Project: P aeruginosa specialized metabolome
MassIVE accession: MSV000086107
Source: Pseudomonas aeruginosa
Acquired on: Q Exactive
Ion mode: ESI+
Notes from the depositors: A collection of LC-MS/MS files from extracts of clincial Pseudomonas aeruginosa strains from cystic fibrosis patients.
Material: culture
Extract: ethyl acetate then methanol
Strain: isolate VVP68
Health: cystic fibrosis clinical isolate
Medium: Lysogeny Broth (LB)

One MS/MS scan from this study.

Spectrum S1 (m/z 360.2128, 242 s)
**tall, above 30% of base peak** 86.0965 [C5H12N+]	70.0652 [C4H8N+]	229.1543 [C11H21N2O3+]	229.1187 [C10H17N2O4+]
**medium, 10-30%** 104.0529	247.1287 [C10H19N2O5+]	201.1238 [C9H17N2O3+]	132.1021 [C6H14NO2+]	56.0498 [C3H6N+]
**short, below 10%** 69.0700 [C5H9+]	61.0109	183.1127 [C9H15N2O2+]	229.1002
ID: Ion C16H30N3O6+, likely [M+H]+ of C16H29N3O6; structure open. A better scan would help confirm this. (p = 0.82).
Chance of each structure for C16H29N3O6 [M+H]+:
Ile-Asp-Ile, CCC(C)C(N)C(=O)NC(CC(=O)O)C(=O)NC(C(=O)O)C(C)CC, p=10%
Leu-Asp-Ile, CCC(C)C(NC(=O)C(CC(=O)O)NC(=O)C(N)CC(C)C)C(=O)O, p=7%
Ile-Asp-Leu, CCC(C)C(N)C(=O)NC(CC(=O)O)C(=O)NC(CC(C)C)C(=O)O, p=5%
Leu-Asp-Leu, CC(C)CC(N)C(=O)NC(CC(=O)O)C(=O)NC(CC(C)C)C(=O)O, p=4%
none of these, p=74%
